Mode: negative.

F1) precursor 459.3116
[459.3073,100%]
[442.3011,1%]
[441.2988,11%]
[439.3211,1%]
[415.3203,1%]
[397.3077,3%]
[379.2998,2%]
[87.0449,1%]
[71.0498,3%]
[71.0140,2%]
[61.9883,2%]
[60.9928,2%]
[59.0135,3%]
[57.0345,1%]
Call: By mass alone: 87.0449 C4H7O2-, 71.0140 C3H3O2-, 59.0135 C2H3O2-, 57.0345 C3H5O-. Formula: undetermined. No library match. CE 27.5.

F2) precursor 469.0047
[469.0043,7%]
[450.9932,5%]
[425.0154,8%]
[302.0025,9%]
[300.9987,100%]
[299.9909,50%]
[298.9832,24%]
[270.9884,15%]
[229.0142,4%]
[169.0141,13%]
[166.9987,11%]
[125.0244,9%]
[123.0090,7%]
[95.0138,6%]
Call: Tentatively Valoneic acid dilactone, O=C(O)c1cc(O)c(O)c(O)c1Oc1cc2c(=O)oc3c(O)c(O)cc4c(=O)oc(c1O)c2c34 or a related isomer (C21H10O13, [M-H]-). Estimated probability 0.50. CE 27.5.
Structure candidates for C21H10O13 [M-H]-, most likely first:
  Valoneic acid dilactone, O=C(O)c1cc(O)c(O)c(O)c1Oc1cc2c(=O)oc3c(O)c(O)cc4c(=O)oc(c1O)c2c34: 0.26
  O=C(O)c1cc(Oc2cc3c(=O)oc4c(O)c(O)cc5c(=O)oc(c2O)c3c45)c(O)c(O)c1O: 0.05
  Sanguisorbic acid dilactone, O=C(O)c1cc(O)c(O)c(Oc2c(O)c(=O)c3oc(O)c4cc(O)c(=O)c5oc(O)c2c3c45)c1: 0.04
  none of these: 0.65

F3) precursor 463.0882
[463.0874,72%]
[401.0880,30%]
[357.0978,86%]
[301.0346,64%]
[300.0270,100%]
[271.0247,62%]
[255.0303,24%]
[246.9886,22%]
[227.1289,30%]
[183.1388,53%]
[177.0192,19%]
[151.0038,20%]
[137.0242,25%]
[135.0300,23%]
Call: Composition C21H19O12-; not identified further. Estimated probability 1.00. CE 27.5.
Peaks:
  463.0874 C21H19O12- (precursor)
  401.0880 C20H17O9- (CH2O3 lost)
  357.0978 C19H17O7-
  177.0192 C9H5O4-
  137.0242 C7H5O3-
  135.0300 C4H7O5-

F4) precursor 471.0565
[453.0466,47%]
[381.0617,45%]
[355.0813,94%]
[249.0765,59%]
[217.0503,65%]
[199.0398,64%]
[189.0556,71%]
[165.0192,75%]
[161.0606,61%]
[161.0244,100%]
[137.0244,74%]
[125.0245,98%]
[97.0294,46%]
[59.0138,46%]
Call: Tentative composition C22H15O12-. Estimated probability 0.61. CE 27.5.
Peaks:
  453.0466 C22H13O11- (H2O lost)
  381.0617 C20H13O8- (C2H2O4 lost)
  217.0503 C12H9O4-
  199.0398 C12H7O3-
  189.0556 C11H9O3-
  165.0192 C8H5O4-
  161.0606 C10H9O2-
  161.0244 C9H5O3-
  137.0244 C7H5O3-
  125.0245 C6H5O3-
  97.0294 C5H5O2-
  59.0138 C2H3O2-

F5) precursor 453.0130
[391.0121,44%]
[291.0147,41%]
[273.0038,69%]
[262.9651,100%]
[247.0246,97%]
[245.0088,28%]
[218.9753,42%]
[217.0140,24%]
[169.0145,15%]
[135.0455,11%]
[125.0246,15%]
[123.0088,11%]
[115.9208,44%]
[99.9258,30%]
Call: By mass alone: 125.0246 C6H5O3-. Formula: undetermined. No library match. CE 27.5.

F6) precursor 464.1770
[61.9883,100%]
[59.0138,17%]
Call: By mass alone: 59.0138 C2H3O2-. Formula: undetermined. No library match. CE 27.5.

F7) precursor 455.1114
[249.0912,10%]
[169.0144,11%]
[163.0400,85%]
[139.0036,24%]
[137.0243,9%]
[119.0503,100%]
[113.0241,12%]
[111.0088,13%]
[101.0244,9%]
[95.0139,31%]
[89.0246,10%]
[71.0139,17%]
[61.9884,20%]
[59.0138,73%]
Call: Tentative composition C21H24ClO9-. Estimated probability 0.61. CE 27.5.
Peaks:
  249.0912 C11H18ClO4-
  169.0144 C7H5O5-
  163.0400 C9H7O3-
  137.0243 C7H5O3-
  119.0503 C8H7O-
  113.0241 C5H5O3-
  111.0088 C5H3O3-
  101.0244 C4H5O3-
  95.0139 C5H3O2-
  89.0246 C3H5O3-
  71.0139 C3H3O2-
  59.0138 C2H3O2-

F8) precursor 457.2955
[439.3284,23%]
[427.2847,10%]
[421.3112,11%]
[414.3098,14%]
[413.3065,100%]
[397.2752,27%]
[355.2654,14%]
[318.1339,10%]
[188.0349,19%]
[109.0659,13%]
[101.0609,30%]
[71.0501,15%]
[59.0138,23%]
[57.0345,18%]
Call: Losses from the precursor: CH2O to 427.2847, CO2 to 413.3065, C2H4O2 to 397.2752. Candidate ion formulas, none certain: C28H41O5- (score 0.87, explains 72%). Under C28H41O5-: fragment formulas: 427.2847 C27H39O4-, 413.3065 C27H41O3-, 397.2752 C26H37O3-, 355.2654 C24H35O2-, 109.0659 C7H9O-, 101.0609 C5H9O2-, 71.0501 C4H7O-, 59.0138 C2H3O2-, 57.0345 C3H5O-. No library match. CE 27.5.

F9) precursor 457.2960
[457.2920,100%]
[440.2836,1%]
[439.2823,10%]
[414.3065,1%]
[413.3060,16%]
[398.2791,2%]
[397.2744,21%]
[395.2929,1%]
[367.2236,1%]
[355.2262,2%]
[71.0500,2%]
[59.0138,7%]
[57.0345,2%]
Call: Losses from the precursor: CO2 to 413.3060, C2H4O2 to 397.2744. By mass alone: 71.0500 C4H7O-, 59.0138 C2H3O2-, 57.0345 C3H5O-. Formula: undetermined. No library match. CE 27.5.

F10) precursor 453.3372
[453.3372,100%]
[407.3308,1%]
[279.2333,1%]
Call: Composition C30H45O3-; not identified further. CE 27.5.

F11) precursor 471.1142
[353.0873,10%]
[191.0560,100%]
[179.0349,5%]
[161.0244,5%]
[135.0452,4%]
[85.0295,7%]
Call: Tentative composition C20H23O13-. Estimated probability 0.59. CE 27.5.
Peaks:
  353.0873 C16H17O9-
  191.0560 C7H11O6-
  179.0349 C9H7O4-
  161.0244 C9H5O3-
  135.0452 C8H7O2-
  85.0295 C4H5O2-

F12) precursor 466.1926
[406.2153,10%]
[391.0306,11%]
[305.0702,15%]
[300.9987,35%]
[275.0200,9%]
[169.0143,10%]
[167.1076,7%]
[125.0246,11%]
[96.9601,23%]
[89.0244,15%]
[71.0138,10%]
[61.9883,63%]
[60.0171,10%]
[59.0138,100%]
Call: Tentative composition C19H32NO12-. Estimated probability 0.59. CE 27.5.
Peaks:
  169.0143 C7H5O5-
  167.1076 C10H15O2-
  125.0246 C6H5O3-
  89.0244 C3H5O3-
  71.0138 C3H3O2-
  59.0138 C2H3O2-

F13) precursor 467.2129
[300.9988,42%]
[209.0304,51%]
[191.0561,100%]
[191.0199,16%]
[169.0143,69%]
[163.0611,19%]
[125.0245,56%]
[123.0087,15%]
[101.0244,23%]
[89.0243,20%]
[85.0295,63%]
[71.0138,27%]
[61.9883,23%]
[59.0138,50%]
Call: Tentative composition C20H35O12-. Estimated probability 0.90. CE 27.5.
Peaks:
  209.0304 C6H9O8-
  191.0561 C7H11O6-
  191.0199 C6H7O7-
  169.0143 C7H5O5-
  163.0611 C6H11O5-
  125.0245 C6H5O3-
  101.0244 C4H5O3-
  89.0243 C3H5O3-
  85.0295 C4H5O2-
  71.0138 C3H3O2-
  59.0138 C2H3O2-

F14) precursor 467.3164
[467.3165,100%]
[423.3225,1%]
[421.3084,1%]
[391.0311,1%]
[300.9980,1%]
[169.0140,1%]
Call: Tentative composition C30H43O4-. CE 27.5.

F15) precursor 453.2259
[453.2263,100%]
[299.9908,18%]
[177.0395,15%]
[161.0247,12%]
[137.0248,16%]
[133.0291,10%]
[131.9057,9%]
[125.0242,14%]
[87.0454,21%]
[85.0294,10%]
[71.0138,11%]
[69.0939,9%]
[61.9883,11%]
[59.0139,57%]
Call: By mass alone: 125.0242 C6H5O3-, 87.0454 C4H7O2-, 85.0294 C4H5O2-, 71.0138 C3H3O2-, 59.0139 C2H3O2-. Formula: undetermined. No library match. CE 27.5.

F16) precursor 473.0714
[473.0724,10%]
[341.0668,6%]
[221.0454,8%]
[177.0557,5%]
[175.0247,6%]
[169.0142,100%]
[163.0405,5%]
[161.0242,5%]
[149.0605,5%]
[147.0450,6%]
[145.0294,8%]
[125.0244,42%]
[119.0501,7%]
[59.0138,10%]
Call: By mass alone: 125.0244 C6H5O3-, 59.0138 C2H3O2-. Candidate ion formulas, none certain: C22H17O12- (score 0.35, explains 97%). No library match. CE 27.5.

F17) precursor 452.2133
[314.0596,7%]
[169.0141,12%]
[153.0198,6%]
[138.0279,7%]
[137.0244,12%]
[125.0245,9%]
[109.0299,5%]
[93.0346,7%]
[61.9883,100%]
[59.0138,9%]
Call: By mass alone: 125.0245 C6H5O3-, 93.0346 C6H5O-, 59.0138 C2H3O2-. Formula: undetermined. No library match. CE 27.5.

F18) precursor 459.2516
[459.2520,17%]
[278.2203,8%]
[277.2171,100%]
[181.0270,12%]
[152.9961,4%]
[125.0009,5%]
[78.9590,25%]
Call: Tentatively CCC=CCC=CCC=CCCCCCCCC(=O)OCC(O)COP(=O)(O)OCC or a related isomer (C23H41O7P, [M-H]-). Estimated probability 0.53. CE 27.5.
Structure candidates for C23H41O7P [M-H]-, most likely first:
  CCC=CCC=CCC=CCCCCCCCC(=O)OCC(O)COP(=O)(O)OCC: 0.53
  CCC=CCC=CCC=CCCCCCCCC(=O)OC(CO)COP(=O)(O)OCC (in silico): 0.03
  none of these: 0.44
Peaks:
  459.2520 C23H40O7P- (precursor)
  277.2171 C18H29O2-
  181.0270 C5H10O5P-
  152.9961 C3H6O5P-
  125.0009 C2H6O4P-
  78.9590 O3P-

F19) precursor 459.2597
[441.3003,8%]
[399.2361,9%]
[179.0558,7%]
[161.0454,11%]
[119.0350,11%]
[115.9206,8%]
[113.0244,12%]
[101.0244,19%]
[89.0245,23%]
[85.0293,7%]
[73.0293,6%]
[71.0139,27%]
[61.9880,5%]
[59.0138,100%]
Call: Likely formula C23H40O9 ([M-H]-, ion C23H39O9-). Estimated probability 0.71. CE 27.5.
Peaks:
  179.0558 C6H11O6-
  161.0454 C6H9O5-
  119.0350 C4H7O4-
  113.0244 C5H5O3-
  101.0244 C4H5O3-
  89.0245 C3H5O3-
  85.0293 C4H5O2-
  73.0293 C3H5O2-
  71.0139 C3H3O2-
  59.0138 C2H3O2-

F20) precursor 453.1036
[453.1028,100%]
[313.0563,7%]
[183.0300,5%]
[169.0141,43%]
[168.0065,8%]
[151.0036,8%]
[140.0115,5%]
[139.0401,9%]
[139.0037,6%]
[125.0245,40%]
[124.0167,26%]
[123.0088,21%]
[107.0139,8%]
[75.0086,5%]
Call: Tentatively COc1cc(O)cc(OC2OC(COC(=O)c3cc(O)c(O)c(O)c3)C(O)C(O)C2O)c1 or a related isomer (C20H22O12, [M-H]-). Class: Organooxygen compounds. Estimated probability 0.52. CE 27.5.
Peaks:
  453.1028 C20H21O12- (precursor)
  313.0563 C13H13O9-
  183.0300 C8H7O5-
  169.0141 C7H5O5-
  168.0065 C7H4O5-•
  140.0115 C6H4O4-•
  139.0401 C7H7O3-
  125.0245 C6H5O3-
  124.0167 C6H4O3-•
  75.0086 C2H3O3-

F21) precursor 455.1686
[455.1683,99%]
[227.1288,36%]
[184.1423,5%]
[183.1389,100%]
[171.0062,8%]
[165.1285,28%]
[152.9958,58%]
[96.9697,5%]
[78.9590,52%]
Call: A weak lead: LPG 12:2;O2, C18H33O11P, [M-H]-. Estimated probability 0.67. CE 27.5.
Peaks:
  455.1683 C18H32O11P- (precursor)
  227.1288 C12H19O4-
  183.1389 C11H19O2-
  171.0062 C3H8O6P-
  165.1285 C11H17O-
  152.9958 C3H6O5P-
  96.9697 H2O4P-
  78.9590 O3P-

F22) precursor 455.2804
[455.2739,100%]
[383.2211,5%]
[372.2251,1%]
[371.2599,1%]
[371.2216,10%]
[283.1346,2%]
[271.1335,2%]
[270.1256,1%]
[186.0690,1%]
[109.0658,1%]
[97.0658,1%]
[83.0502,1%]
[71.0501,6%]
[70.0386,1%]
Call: By mass alone: 109.0658 C7H9O-, 97.0658 C6H9O-, 83.0502 C5H7O-, 71.0501 C4H7O-. Formula: undetermined. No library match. CE 27.5.

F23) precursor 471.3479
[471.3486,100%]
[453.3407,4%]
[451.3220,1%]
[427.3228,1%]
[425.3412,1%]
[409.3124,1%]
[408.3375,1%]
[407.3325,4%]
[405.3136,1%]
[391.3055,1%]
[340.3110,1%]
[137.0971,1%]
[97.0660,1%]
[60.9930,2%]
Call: Composition C30H47O4-; not identified further. CE 27.5.

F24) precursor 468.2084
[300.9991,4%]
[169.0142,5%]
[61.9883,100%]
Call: Candidate ion formulas, none certain: C19H34NO12- (score 0.88, explains 74%). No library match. CE 27.5.

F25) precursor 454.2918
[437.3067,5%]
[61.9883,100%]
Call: Candidate ion formulas, none certain: C23H40N3O6- (score 0.55, explains 81%). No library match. CE 27.5.

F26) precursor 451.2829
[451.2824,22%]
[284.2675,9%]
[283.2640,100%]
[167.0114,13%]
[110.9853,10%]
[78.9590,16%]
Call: [M-H]- of C22H45O7P; probably CCCCCCCCCCCCCCCCCC(=O)OCC(O)COP(=O)(O)OC or a near isomer. Estimated probability 0.72. CE 27.5.
Structure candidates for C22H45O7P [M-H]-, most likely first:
  CCCCCCCCCCCCCCCCCC(=O)OCC(O)COP(=O)(O)OC: 0.72
  CCCCCCCCCCCCCCCCCC(=O)OC(CO)COP(=O)(O)OC (in silico): 0.03
  none of these: 0.25
Peaks:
  451.2824 C22H44O7P- (precursor)
  283.2640 C18H35O2-
  167.0114 C4H8O5P-
  110.9853 CH4O4P-
  78.9590 O3P-

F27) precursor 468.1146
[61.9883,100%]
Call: Formula: undetermined. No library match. CE 27.5.

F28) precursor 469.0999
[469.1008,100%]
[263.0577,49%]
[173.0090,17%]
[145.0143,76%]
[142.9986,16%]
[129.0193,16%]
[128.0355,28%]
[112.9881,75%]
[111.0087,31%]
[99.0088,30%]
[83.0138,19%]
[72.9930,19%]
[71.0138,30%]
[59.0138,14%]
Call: By mass alone: 142.9986 C5H3O5-, 128.0355 C5H6NO3-, 111.0087 C5H3O3-, 99.0088 C4H3O3-, 83.0138 C4H3O2-, 72.9930 C2HO3-, 71.0138 C3H3O2-, 59.0138 C2H3O2-. Candidate ion formulas, none certain: C21H17N4O9- (score 0.37, explains 94%). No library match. CE 27.5.

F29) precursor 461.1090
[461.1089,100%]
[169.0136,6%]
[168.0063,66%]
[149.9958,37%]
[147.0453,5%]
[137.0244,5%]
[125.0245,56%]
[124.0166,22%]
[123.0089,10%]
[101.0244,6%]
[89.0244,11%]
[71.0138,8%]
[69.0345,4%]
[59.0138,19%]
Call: [M-H]- of C22H22O11; probably O=C(C=Cc1ccccc1)OCC1OC(OC(=O)c2cc(O)c(O)c(O)c2)C(O)C(O)C1O or a near isomer. Estimated probability 0.76. CE 27.5.
Structure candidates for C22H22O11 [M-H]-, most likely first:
  2-Cinnamoyl-1-galloylglucose, O=C(C=Cc1ccccc1)OC1C(OC(=O)c2cc(O)c(O)c(O)c2)OC(CO)C(O)C1O: 0.25
  O=C(C=Cc1ccccc1)OCC1OC(OC(=O)c2cc(O)c(O)c(O)c2)C(O)C(O)C1O: 0.06
  none of these: 0.69
Peaks:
  461.1089 C22H21O11- (precursor)
  169.0136 C7H5O5-
  168.0063 C7H4O5-•
  147.0453 C9H7O2-
  137.0244 C7H5O3-
  125.0245 C6H5O3-
  124.0166 C6H4O3-•
  101.0244 C4H5O3-
  89.0244 C3H5O3-
  71.0138 C3H3O2-
  69.0345 C4H5O-
  59.0138 C2H3O2-

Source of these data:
Study organism: Rosa multiflora
Instrument: Q Exactive
Dataset: Reference metabolome of Rosa multiflora, several tissues, redundant spectra removed
